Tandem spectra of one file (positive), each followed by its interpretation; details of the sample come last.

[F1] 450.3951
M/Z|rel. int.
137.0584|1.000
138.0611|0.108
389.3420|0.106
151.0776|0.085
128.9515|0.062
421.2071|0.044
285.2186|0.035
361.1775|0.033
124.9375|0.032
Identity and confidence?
Candidate ion formulas, none certain: C28H52NO3+, score 0.27. Elutes at 457 s.

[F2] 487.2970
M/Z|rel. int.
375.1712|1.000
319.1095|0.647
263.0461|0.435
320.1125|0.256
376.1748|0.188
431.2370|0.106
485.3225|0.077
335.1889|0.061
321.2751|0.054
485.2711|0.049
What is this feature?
[M+H]+ of C29H43O4P; best candidate, uncertain: CC(C)(C)c1cc2c(c(C(C)(C)C)c1)OP(=O)(O)Oc1c(cc(C(C)(C)C)cc1C(C)(C)C)C2. Estimated probability 0.53. Elutes at 451 s.
Structure candidates for C29H43O4P [M+H]+, most likely first: CC(C)(C)c1cc2c(c(C(C)(C)C)c1)OP(=O)(O)Oc1c(cc(C(C)(C)C)cc1C(C)(C)C)C2: 0.53; CC(C)(C)c1ccc2c(C(C)(C)C)c1Cc1c(C(C)(C)C)ccc(c1C(C)(C)C)OP(=O)(O)O2: 0.04; COP1(=O)Oc2c(cc(C(C)(C)C)cc2C(C)(C)C)-c2cc(C(C)(C)C)cc(C(C)(C)C)c2O1: 0.04; CC(C)(C)c1cc2c(c(C(C)(C)C)c1)Cc1c(cc(C(C)(C)C)cc1C(C)(C)C)OP(=O)(O)O2: 0.04; something else: 0.35
Peaks: m/z 319.1095 C17H20O4P+ (loss of C12H24); m/z 375.1712 C21H28O4P+ (loss of C8H16)

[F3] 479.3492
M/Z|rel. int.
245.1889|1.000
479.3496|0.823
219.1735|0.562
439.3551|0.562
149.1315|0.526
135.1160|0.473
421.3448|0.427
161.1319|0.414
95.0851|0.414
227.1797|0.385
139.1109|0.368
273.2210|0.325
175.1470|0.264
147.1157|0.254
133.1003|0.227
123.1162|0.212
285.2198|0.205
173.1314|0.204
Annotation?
Fragments with one fitting formula: 173.1314 C13H17+, 161.1319 C12H17+, 149.1315 C11H17+, 147.1157 C11H15+, 135.1160 C10H15+, 133.1003 C10H13+, 123.1162 C9H15+, 95.0851 C7H11+. Candidate ion formulas, none certain: C32H47O3+, score 0.29. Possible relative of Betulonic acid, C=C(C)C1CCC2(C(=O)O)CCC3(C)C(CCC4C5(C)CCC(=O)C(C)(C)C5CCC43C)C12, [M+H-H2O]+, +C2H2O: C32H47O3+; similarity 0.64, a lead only. Elutes at 444 s.

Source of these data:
Source: Mus musculus
Mass spectrometer: maXis
Sample: time: day 10; extract: 50% methanol; material: feces; health: healthy; sex: female; treatment: Salmonella infection; method: C18 reverse phase, positive ESI, Bruker maXis Impact
Study: SEED - Mouse Fecal Samples
